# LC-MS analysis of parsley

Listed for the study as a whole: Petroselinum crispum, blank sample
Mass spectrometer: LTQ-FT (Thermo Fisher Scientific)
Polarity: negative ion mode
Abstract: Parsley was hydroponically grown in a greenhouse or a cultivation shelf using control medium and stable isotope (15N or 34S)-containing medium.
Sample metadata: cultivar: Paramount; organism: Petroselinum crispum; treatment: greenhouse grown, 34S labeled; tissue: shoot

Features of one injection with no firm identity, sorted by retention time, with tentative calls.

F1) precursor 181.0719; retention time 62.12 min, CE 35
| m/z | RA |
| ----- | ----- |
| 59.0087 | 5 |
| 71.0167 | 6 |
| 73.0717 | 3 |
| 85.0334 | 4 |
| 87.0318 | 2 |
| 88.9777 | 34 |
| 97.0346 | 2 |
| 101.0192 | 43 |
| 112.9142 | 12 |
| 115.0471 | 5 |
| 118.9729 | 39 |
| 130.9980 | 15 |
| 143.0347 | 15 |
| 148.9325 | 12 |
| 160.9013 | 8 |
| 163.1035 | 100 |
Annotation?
Ion formula probably C6H13O6-. Some main peaks are unassigned, so the spectrum may be mixed. The spectrum may be mixed.

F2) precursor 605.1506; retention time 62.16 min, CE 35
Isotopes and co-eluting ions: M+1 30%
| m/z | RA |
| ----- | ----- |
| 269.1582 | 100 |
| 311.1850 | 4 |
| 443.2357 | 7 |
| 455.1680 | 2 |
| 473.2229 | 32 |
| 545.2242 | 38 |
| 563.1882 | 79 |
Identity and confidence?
Ion formula probably C28H29O15-. A better scan would help confirm this. Some main peaks are unassigned, so the spectrum may be mixed.

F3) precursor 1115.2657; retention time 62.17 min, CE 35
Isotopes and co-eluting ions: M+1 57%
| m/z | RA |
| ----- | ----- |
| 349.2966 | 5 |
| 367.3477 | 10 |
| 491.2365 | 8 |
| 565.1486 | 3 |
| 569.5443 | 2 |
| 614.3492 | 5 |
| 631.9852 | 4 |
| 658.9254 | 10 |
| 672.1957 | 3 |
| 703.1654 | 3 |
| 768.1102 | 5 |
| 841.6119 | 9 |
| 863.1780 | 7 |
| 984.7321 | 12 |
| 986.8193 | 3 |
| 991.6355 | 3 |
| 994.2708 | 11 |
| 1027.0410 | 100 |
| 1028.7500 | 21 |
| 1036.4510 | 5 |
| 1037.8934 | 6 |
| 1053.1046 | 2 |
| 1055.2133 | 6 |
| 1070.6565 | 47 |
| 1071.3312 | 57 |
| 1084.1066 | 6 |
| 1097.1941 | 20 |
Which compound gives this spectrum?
Ion formula probably C54H51O26-. Another ion of the same compound would help confirm this. Some main peaks are unassigned, so the spectrum may be mixed.

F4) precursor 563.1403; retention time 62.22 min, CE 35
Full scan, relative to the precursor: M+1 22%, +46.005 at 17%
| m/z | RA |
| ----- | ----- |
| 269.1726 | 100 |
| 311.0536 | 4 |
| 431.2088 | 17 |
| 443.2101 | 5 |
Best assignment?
Ion formula C26H27O14-; adduct and structure open. A better scan would help confirm this. Some main peaks are unassigned, so the spectrum may be mixed.

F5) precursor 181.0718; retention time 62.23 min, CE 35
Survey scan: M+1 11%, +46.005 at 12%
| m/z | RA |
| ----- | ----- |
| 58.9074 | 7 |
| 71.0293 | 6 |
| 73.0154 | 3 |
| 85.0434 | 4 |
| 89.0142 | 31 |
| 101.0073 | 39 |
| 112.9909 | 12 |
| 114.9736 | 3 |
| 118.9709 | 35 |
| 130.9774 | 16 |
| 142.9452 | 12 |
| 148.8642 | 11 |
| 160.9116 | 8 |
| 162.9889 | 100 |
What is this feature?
Ion formula C6H13O6-; adduct and structure open. A better scan would help confirm this. Some main peaks are unassigned, so the spectrum may be mixed.

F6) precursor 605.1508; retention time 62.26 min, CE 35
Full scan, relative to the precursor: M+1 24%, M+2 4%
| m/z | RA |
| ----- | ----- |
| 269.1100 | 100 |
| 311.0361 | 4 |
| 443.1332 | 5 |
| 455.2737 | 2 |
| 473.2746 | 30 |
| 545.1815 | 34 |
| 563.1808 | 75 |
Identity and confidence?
Ion formula C28H29O15-; adduct and structure open. A better scan would help confirm this. Some main peaks are unassigned, so the spectrum may be mixed.

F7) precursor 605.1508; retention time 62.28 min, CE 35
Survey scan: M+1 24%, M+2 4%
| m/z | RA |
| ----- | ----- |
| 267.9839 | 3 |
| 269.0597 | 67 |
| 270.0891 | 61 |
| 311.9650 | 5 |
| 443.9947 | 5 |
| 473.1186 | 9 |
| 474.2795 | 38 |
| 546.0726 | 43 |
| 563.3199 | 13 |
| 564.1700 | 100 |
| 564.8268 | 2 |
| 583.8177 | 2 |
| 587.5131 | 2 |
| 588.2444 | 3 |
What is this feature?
Ion formula C28H29O15-; adduct and structure open. A better scan would help confirm this. Some main peaks are unassigned, so the spectrum may be mixed.

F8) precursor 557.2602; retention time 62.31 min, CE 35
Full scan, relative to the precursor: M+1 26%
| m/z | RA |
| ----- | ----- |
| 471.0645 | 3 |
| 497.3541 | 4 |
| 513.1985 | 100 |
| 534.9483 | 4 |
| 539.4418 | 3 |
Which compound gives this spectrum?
Ranked ion formulas (unconfirmed): C27H41O12- 0.63. If right, neutral C27H42O12, [M-H]-. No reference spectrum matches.
